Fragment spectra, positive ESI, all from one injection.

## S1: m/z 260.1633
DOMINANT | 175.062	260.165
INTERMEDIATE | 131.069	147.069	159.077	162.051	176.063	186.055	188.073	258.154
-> Best ion formula, uncertain: C16H22NO2+. It comes off at 8.4 min.

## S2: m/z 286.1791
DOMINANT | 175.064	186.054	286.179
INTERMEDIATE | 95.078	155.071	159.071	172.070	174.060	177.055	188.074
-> Likely formula C18H23NO2 ([M+H]+, ion C18H24NO2+). It comes off at 8.0 min.

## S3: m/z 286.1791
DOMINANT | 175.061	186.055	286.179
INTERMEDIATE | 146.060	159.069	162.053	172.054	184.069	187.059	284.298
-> Likely formula C18H23NO2 ([M+H]+, ion C18H24NO2+). Confidence 0.87. It comes off at 8.0 min.
Possible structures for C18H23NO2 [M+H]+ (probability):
- 1-hydroxy-2-(non-1-en-1-yl)quinolin-4-one, CCCCCCCC=Cc1cc(=O)c2ccccc2n1O 31%
- CCCCCCCC=Cc1[nH]c2ccccc2c(=O)c1O (in silico) 12%
- none of these 57%
Peaks:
- 146.060: C9H8NO+
- 162.053: C9H8NO2+
- 186.055: C11H8NO2+
- 286.179: C18H24NO2+ precursor

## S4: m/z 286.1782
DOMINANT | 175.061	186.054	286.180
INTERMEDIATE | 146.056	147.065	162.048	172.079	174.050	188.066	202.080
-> Best ion formula, uncertain: C18H24NO2+. A better scan would help confirm this. It comes off at 7.8 min.

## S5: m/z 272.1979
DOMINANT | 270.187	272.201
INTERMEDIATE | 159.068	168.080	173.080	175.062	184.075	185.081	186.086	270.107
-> Reads as magnesium adduct ion (MgC13H27N3Na+). A better scan would help confirm this. Confidence 0.58. It comes off at 7.9 min.

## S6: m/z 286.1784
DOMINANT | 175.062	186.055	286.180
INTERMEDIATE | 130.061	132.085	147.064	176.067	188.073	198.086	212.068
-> Best ion formula, uncertain: C18H24NO2+. A better scan would help confirm this. Confidence 0.80. It comes off at 8.2 min.
Possible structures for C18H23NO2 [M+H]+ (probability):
- 1-hydroxy-2-(non-1-en-1-yl)quinolin-4-one, CCCCCCCC=Cc1cc(=O)c2ccccc2n1O 15%
- 1-hydroxy-2-[(E)-non-2-enyl]quinolin-4-one, CCCCCCC=CCc1cc(=O)c2ccccc2n1O 7%
- none of these 78%
Peaks:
- 186.055: C11H8NO2+
- 188.073: C11H10NO2+ loss of C7H14
- 286.180: C18H24NO2+ precursor

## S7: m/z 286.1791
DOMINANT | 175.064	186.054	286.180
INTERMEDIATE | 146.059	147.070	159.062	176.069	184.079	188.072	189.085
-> Best ion formula, uncertain: C18H24NO2+. Confidence 0.51. It comes off at 8.3 min.
Possible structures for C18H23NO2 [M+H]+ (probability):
- 1-hydroxy-2-(non-1-en-1-yl)quinolin-4-one, CCCCCCCC=Cc1cc(=O)c2ccccc2n1O 34%
- none of these 66%
Peaks:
- 146.059: C9H8NO+
- 186.054: C11H8NO2+
- 188.072: C11H10NO2+ loss of C7H14
- 286.180: C18H24NO2+ precursor

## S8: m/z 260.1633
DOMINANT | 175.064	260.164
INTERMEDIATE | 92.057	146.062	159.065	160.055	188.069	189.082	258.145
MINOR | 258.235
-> Likely formula C16H21NO2 ([M+H]+, ion C16H22NO2+). Confidence 0.72. It comes off at 8.3 min.
Possible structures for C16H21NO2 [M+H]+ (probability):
- 2-heptyl-3-hydroxy-4(1H)-Quinolone, CCCCCCCc1nc2ccccc2c(O)c1O 24%
- none of these 76%
Peaks:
- 146.062: C9H8NO+
- 188.069: C11H10NO2+ loss of C5H12
- 260.164: C16H22NO2+ precursor

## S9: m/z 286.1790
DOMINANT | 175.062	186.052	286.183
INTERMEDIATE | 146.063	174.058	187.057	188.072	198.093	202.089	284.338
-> Likely formula C18H23NO2 ([M+H]+, ion C18H24NO2+). It comes off at 8.1 min.

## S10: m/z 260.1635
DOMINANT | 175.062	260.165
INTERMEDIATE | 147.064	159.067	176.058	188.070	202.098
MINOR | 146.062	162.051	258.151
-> Tentatively 2-heptyl-3-hydroxy-4(1H)-Quinolone, CCCCCCCc1nc2ccccc2c(O)c1O (C16H21NO2, [M+H]+). Confidence 0.52. It comes off at 8.0 min.
Possible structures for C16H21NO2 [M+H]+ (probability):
- 2-heptyl-3-hydroxy-4(1H)-Quinolone, CCCCCCCc1nc2ccccc2c(O)c1O 52%
- none of these 48%
Peaks:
- 146.062: C9H8NO+
- 188.070: C11H10NO2+ loss of C5H12
- 260.165: C16H22NO2+ precursor

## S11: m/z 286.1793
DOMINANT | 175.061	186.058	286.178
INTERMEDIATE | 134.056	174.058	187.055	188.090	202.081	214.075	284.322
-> Best ion formula, uncertain: C18H24NO2+. A better scan would help confirm this. It comes off at 7.7 min.

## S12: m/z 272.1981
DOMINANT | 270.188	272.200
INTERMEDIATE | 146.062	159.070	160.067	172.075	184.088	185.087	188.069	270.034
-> Reads as magnesium adduct ion (MgC13H27N3Na+). A better scan would help confirm this. Confidence 0.69. It comes off at 8.1 min.

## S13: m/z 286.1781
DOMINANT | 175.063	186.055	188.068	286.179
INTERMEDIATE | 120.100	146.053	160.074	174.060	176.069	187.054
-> Likely formula C18H23NO2 ([M+H]+, ion C18H24NO2+). It comes off at 7.7 min.

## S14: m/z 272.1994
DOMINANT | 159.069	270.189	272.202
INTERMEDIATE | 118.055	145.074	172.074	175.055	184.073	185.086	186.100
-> Best ion formula, uncertain: C18H26NO+. A better scan would help confirm this. It comes off at 7.7 min.

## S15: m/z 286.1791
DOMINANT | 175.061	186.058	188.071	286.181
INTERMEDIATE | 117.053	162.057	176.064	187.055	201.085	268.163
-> Best ion formula, uncertain: C18H24NO2+. A better scan would help confirm this. It comes off at 8.2 min.

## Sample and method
Organism: Pseudomonas aeruginosa
Mass spectrometer: microTOF LC
Run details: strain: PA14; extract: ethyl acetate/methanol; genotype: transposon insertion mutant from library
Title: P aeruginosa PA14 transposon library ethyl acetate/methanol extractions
